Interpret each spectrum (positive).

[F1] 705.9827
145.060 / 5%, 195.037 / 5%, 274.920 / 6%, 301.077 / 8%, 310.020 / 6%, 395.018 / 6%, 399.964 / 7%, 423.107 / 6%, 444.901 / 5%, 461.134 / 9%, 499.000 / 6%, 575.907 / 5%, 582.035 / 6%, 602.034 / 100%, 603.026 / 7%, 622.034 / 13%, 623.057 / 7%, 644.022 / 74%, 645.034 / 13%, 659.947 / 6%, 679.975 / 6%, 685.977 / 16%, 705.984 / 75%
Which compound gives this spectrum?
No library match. No formula scored well. Neutral losses: HF to 685.977. Fragments with one fitting formula: 145.060 C5H9N2O3+. Observed at 2.4 min.

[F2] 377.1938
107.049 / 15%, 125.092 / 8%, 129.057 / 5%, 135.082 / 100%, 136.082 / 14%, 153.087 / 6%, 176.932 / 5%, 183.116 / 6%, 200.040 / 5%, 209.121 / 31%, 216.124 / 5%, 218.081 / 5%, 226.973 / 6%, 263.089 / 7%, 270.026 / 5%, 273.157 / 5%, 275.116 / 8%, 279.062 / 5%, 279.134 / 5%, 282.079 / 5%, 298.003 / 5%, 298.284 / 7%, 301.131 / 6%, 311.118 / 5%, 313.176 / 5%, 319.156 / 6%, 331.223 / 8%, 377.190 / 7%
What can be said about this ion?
[M+H]+ of C21H28O6, probably Bisphenol A bis(2,3-dihydroxypropyl) ether, CC(C)(c1ccc(OCC(O)CO)cc1)c1ccc(OCC(O)CO)cc1. Estimated probability 0.83. Observed at 4.0 min.
Assigned peaks: 107.049 = C7H7O+; 135.082 = C9H11O+; 319.156 = C18H23O5+ (C3H6O lost)
Possible structures for C21H28O6 [M+H]+ (probability): 0.83 Bisphenol A bis(2,3-dihydroxypropyl) ether, CC(C)(c1ccc(OCC(O)CO)cc1)c1ccc(OCC(O)CO)cc1; 0.17 something else

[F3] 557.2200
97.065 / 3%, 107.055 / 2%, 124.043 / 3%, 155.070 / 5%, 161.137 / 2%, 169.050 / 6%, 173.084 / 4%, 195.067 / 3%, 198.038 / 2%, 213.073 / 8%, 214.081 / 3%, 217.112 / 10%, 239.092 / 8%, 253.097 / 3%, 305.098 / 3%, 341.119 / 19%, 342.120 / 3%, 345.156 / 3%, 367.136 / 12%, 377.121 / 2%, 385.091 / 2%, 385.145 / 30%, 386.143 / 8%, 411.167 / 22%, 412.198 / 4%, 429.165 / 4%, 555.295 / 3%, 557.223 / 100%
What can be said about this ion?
Ion C24H38NaO13+, likely [M+Na]+ of C24H38O13; structure open. Class: Carboxylic acids and derivatives. Estimated probability 0.92. Observed at 4.3 min.
Assigned peaks: 97.065 = C6H9O+; 169.050 = C8H9O4+; 195.067 = C10H11O4+; 213.073 = C8H14NaO5+; 239.092 = C12H15O5+; 305.098 = C23H13O+; 345.156 = C16H25O8+; 367.136 = C16H24NaO8+; 377.121 = C17H22NaO8+; 411.167 = C20H27O9+; 557.223 = C24H38NaO13+ precursor
Possible structures for C24H38O13 [M+Na]+ (probability): 0.17 O=C(O)CCCCC(=O)OCCOC(=O)CCCCC(=O)OCCOC(=O)CCCCC(=O)OCCO (in silico); 0.83 something else

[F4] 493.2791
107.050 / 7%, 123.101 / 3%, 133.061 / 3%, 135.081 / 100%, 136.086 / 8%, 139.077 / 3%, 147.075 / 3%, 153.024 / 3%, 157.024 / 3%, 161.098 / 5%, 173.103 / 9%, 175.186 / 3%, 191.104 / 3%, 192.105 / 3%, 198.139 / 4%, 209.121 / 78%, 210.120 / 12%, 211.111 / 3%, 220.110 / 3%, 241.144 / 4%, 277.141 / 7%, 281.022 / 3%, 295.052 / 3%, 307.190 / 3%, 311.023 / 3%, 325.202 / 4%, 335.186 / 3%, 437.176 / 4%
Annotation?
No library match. No formula scored well. Fragments with one fitting formula: 173.103 C6H13N4O2+, 107.050 C7H7O+. Observed at 4.4 min.

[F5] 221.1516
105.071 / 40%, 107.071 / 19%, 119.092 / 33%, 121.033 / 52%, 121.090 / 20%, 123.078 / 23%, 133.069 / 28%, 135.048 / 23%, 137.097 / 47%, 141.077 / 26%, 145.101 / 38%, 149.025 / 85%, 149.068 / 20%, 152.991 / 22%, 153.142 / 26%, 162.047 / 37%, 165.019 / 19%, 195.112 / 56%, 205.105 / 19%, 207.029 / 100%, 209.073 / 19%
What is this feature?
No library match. No formula scored well. Fragments with one fitting formula: 107.071 C4H11O3+. Observed at 4.7 min.

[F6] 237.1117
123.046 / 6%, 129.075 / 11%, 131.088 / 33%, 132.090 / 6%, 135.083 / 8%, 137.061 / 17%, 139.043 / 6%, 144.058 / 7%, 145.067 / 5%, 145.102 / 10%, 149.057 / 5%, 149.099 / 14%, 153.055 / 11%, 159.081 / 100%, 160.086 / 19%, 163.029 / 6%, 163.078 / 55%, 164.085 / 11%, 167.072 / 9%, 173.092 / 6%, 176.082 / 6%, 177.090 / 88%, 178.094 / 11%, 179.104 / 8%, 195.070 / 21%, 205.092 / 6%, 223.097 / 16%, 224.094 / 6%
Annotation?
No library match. No formula scored well. Neutral losses: C2H4O2 to 177.090. Fragments with one fitting formula: 145.102 C11H13+, 137.061 C8H9O2+. Observed at 4.9 min.

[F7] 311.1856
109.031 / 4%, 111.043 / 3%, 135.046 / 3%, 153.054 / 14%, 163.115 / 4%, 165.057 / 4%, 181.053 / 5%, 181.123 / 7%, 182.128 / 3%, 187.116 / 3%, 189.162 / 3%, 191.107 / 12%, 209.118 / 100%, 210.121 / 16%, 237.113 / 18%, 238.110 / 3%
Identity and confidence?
Ion formula probably C17H27O5+. The call may need more than this one scan. Estimated probability 0.63. Observed at 4.9 min.
Assigned peaks: 153.054 = C8H9O3+; 181.123 = C11H17O2+; 191.107 = C12H15O2+; 209.118 = C12H17O3+; 237.113 = C13H17O4+ (C4H10O lost)

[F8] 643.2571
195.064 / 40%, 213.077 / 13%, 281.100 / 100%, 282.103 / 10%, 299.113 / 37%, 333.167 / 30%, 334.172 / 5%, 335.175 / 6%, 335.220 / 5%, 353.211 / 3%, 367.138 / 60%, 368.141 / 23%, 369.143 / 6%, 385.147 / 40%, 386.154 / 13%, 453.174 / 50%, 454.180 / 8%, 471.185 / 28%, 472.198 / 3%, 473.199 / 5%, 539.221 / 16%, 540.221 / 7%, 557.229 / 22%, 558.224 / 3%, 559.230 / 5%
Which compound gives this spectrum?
[M+Na]+ of C28H44O15, probably CC(O)CC(=O)OC(C)CC(=O)OC(C)CC(=O)OC(C)CC(=O)OC(C)CC(=O)OC(C)CC(=O)OC(C)CC(=O)O. Estimated probability 0.78. Observed at 4.9 min.
Assigned peaks: 195.064 = C8H12NaO4+; 213.077 = C10H13O5+; 281.100 = C12H18NaO6+; 333.167 = C17H26NaO5+; 335.220 = C18H32NaO4+; 385.147 = C16H26NaO9+; 453.174 = C20H30NaO10+; 473.199 = C20H34NaO11+; 557.229 = C26H37O13+ (C2H7NaO2 lost)
Possible structures for C28H44O15 [M+Na]+ (probability): 0.78 CC(O)CC(=O)OC(C)CC(=O)OC(C)CC(=O)OC(C)CC(=O)OC(C)CC(=O)OC(C)CC(=O)OC(C)CC(=O)O; 0.22 something else

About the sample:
Acquired on: maXis
Sample metadata: method: C18 reversed phase, ESI positive, maXis Q-TOF; run type: blank
Data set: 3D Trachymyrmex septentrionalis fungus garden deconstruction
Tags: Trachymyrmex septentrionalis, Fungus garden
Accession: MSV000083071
